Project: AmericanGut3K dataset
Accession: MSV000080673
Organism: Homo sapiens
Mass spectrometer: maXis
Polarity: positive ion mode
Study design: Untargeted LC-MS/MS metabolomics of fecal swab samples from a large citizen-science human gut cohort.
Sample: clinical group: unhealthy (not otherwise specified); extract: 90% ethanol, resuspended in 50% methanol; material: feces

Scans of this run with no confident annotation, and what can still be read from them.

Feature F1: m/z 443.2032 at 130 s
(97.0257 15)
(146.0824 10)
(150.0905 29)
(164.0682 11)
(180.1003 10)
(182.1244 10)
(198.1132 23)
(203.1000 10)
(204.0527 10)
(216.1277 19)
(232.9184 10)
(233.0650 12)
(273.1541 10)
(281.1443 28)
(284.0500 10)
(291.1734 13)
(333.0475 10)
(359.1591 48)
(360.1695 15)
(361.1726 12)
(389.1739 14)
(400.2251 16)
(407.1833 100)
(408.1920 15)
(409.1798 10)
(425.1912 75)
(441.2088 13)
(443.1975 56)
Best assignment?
Precursor loses H2O to 425.1912. No confident formula. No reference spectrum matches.

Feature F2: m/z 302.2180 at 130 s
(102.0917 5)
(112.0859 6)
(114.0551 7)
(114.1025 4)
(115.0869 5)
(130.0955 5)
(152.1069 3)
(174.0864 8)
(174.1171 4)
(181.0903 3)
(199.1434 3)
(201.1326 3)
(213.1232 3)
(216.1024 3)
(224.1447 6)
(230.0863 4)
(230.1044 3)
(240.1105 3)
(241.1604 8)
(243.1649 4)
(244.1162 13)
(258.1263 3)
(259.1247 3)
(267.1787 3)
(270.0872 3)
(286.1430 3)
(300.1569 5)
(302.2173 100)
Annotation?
By mass alone: 174.0864 C6H12N3O3+, 115.0869 C5H11N2O+, 112.0859 C5H10N3+. No confident formula. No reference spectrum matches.

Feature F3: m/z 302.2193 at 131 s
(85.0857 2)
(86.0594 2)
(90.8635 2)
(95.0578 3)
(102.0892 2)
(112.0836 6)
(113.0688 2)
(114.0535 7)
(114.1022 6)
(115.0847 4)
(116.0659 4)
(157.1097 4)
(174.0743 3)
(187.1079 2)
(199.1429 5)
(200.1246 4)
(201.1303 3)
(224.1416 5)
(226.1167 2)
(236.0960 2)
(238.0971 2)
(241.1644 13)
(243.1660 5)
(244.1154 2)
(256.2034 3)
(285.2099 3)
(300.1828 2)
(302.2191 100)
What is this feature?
By mass alone: 86.0594 C4H8NO+. No confident formula. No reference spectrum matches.

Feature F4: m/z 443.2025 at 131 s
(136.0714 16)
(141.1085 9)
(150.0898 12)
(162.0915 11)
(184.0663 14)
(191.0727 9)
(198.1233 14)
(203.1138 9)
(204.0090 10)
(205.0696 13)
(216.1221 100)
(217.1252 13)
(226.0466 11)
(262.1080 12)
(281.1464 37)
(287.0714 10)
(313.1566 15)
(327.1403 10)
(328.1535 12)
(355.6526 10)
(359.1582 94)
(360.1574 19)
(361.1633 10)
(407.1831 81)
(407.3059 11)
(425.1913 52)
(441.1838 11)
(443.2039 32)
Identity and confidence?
Precursor loses H2O to 425.1913. Ion formula probably C23H32NaO7+. This scan alone may not settle the call.

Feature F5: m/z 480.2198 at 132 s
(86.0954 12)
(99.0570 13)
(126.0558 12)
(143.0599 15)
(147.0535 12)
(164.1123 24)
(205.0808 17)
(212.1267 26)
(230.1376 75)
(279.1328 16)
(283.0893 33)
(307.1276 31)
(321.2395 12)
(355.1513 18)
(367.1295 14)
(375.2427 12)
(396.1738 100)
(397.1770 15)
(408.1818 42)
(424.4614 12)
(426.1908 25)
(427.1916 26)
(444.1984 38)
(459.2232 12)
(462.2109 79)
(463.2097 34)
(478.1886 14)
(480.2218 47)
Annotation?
Precursor loses 2 H2O to 444.1984. Ion formula probably C19H34N3O11+. This scan alone may not settle the call.

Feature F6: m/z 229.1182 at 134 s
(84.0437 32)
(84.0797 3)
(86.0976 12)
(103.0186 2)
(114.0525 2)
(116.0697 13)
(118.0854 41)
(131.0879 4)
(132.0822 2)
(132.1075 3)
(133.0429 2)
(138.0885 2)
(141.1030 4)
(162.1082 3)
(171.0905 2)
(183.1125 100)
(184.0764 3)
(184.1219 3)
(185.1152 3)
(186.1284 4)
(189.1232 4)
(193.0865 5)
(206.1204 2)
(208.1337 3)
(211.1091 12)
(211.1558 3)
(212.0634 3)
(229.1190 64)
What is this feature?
Precursor loses CH2O2 to 183.1125. [M+H]+ of C10H16N2O4; a weak lead is Pyroglutamylvaline, CC(C)C(NC(=O)C1CCC(=O)N1)C(=O)O or something close to it.
Candidates for C10H16N2O4 [M+H]+, with the chance of each: Pyroglutamylvaline, CC(C)C(NC(=O)C1CCC(=O)N1)C(=O)O (0.59); 3-(3,6-dioxo-5-propan-2-ylpiperazin-2-yl)propanoic acid, CC(C)C1NC(=O)C(CCC(=O)O)NC1=O (0.04); not listed (0.37)

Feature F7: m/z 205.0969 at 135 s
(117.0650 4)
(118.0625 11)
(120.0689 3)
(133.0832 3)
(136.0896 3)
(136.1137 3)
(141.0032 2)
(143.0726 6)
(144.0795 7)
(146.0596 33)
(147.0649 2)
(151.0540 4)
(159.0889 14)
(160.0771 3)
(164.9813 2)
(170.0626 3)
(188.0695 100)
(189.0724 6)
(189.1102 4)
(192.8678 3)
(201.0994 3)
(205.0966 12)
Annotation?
Precursor loses NH3 to 188.0695. Likely Tryptophan, NC(Cc1c[nH]c2ccccc12)C(=O)O (C11H12N2O2, [M+H]+). This scan alone may not settle the call.
Candidates for C11H12N2O2 [M+H]+, with the chance of each: Tryptophan, NC(Cc1c[nH]c2ccccc12)C(=O)O (0.87); not listed (0.13)

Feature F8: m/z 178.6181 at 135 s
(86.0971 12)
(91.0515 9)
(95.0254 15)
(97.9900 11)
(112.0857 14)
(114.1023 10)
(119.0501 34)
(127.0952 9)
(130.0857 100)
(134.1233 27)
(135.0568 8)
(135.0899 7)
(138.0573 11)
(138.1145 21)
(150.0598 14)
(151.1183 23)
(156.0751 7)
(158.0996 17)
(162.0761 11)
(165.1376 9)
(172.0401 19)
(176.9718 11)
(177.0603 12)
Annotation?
No confident formula. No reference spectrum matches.

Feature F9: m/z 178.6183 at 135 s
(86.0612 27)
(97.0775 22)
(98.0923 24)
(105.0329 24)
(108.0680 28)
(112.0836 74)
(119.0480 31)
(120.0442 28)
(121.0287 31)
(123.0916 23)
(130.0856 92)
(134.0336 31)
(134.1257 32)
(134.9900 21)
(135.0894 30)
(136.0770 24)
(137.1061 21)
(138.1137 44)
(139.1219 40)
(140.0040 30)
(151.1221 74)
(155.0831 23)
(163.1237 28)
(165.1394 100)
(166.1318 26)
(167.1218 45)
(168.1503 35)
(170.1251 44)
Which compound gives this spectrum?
No confident formula. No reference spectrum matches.

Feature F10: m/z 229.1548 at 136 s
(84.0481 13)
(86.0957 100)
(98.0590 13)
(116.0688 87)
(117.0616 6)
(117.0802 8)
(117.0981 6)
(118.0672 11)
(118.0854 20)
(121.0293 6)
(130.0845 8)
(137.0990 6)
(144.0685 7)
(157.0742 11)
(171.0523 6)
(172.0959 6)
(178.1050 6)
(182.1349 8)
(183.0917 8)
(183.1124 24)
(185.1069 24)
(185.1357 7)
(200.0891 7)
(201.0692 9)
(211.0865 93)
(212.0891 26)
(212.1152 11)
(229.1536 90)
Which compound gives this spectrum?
Precursor loses C2H6O to 183.1124. Assigned ions: 183.1124 C9H15N2O2+, 172.0959 C8H14NO3+, 118.0854 C5H12NO2+, 98.0590 C5H8NO+, 86.0957 C5H12N+. Ion formula probably C11H21N2O3+.

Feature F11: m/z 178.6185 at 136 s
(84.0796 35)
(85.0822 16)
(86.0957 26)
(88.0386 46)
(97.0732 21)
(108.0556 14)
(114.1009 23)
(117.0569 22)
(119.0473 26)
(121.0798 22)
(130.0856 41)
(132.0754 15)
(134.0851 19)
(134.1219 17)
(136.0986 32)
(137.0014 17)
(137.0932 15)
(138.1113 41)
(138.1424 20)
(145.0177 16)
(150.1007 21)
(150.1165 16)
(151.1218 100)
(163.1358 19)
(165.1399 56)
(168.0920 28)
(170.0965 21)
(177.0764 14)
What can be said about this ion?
No confident formula. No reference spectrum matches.

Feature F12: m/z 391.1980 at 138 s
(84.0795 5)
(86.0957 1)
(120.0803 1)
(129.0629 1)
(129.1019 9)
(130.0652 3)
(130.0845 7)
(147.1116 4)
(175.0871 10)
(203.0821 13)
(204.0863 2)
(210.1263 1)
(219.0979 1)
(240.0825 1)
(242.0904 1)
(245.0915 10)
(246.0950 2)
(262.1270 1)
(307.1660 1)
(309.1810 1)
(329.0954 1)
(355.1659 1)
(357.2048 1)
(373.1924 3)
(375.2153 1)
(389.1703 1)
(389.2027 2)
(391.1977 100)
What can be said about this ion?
Likely formula C19H26N4O5 ([M+H]+, ion C19H27N4O5+).
Candidates for C19H26N4O5 [M+H]+, with the chance of each: NCCCCC(NC(=O)CC1NC(=O)C(Cc2ccccc2)NC1=O)C(=O)O (in silico) (0.19); not listed (0.81)

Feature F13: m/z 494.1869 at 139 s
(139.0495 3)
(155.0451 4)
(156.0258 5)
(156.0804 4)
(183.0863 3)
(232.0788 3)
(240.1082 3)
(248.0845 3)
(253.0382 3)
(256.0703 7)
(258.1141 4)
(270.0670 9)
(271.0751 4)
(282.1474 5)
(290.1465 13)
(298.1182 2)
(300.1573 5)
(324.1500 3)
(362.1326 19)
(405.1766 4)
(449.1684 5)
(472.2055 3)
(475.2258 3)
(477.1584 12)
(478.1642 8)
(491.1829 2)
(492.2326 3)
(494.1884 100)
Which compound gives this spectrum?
Precursor loses NH3 to 477.1584. By mass alone: 156.0804 C11H10N+, 139.0495 C6H7N2O2+. No confident formula. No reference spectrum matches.

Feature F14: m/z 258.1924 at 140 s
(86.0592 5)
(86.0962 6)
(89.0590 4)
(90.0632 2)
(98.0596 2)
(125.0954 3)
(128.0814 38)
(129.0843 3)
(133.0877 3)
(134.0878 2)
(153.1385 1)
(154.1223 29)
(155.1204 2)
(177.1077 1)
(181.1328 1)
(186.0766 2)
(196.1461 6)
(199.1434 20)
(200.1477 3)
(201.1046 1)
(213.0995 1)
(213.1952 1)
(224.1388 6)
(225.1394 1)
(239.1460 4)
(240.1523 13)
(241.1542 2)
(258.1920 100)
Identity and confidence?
Likely formula C11H23N5O2 ([M+H]+, ion C11H24N5O2+).
Candidates for C11H23N5O2 [M+H]+, with the chance of each: CC(C)CC(NC(=O)CCCN=C(N)N)C(N)=O (in silico) (0.12); CCC(C)C(NC(=O)CCCN=C(N)N)C(N)=O (in silico) (0.05); not listed (0.83)

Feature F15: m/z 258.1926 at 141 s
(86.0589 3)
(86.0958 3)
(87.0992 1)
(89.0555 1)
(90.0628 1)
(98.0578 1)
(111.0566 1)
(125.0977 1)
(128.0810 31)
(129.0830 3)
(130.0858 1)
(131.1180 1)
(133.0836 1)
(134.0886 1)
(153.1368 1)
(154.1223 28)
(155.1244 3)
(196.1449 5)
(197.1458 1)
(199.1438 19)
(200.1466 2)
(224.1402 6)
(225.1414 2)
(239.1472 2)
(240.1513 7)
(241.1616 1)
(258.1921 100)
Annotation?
Likely formula C11H23N5O2 ([M+H]+, ion C11H24N5O2+).
Candidates for C11H23N5O2 [M+H]+, with the chance of each: CC(C)CC(NC(=O)CCCN=C(N)N)C(N)=O (in silico) (0.12); CCC(C)C(NC(=O)CCCN=C(N)N)C(N)=O (in silico) (0.05); not listed (0.83)

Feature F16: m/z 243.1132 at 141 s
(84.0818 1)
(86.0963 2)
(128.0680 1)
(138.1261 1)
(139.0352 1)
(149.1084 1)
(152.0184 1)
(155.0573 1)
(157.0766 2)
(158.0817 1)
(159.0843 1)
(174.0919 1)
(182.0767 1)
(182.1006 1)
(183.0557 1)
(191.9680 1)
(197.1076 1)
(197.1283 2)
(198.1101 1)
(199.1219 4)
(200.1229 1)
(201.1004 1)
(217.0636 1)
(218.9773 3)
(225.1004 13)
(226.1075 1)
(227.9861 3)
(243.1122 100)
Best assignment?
Precursor loses CO2 to 199.1219. Likely formula C14H14N2O2 ([M+H]+, ion C14H15N2O2+).

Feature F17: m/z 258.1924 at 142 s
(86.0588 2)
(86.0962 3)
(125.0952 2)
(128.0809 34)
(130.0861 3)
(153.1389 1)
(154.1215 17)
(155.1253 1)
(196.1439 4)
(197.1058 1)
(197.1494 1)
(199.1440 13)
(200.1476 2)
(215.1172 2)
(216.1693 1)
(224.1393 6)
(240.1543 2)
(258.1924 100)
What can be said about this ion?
Likely formula C11H23N5O2 ([M+H]+, ion C11H24N5O2+). Likely class: Carboxylic acids and derivatives.
Candidates for C11H23N5O2 [M+H]+, with the chance of each: CC(C)CC(NC(=O)CCCN=C(N)N)C(N)=O (in silico) (0.12); CCC(C)C(NC(=O)CCCN=C(N)N)C(N)=O (in silico) (0.05); not listed (0.83)

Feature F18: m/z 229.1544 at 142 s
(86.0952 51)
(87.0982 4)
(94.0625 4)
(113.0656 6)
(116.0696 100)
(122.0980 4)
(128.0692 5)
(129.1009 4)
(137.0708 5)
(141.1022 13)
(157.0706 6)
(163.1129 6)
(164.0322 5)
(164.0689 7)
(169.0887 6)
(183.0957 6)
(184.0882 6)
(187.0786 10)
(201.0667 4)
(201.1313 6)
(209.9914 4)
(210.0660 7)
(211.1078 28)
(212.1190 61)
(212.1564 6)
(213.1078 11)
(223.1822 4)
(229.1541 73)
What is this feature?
Likely formula C11H20N2O3 ([M+H]+, ion C11H21N2O3+).
Candidates for C11H20N2O3 [M+H]+, with the chance of each: H-Ile-Pro-OH, CCC(C)C(N)C(=O)N1CCCC1C(=O)O (0.10); Leucylproline, CC(C)CC(N)C(=O)N1CCCC1C(=O)O (0.07); not listed (0.83)

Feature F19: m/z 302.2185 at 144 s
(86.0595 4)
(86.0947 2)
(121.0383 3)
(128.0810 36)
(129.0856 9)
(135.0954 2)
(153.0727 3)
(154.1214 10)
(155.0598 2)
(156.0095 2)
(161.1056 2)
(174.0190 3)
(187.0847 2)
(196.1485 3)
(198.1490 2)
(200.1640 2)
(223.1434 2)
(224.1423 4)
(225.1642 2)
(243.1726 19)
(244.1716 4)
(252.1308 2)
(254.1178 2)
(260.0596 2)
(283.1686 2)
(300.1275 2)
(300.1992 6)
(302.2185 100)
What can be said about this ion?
By mass alone: 128.0810 C5H10N3O+, 86.0595 C4H8NO+. No confident formula. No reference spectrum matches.
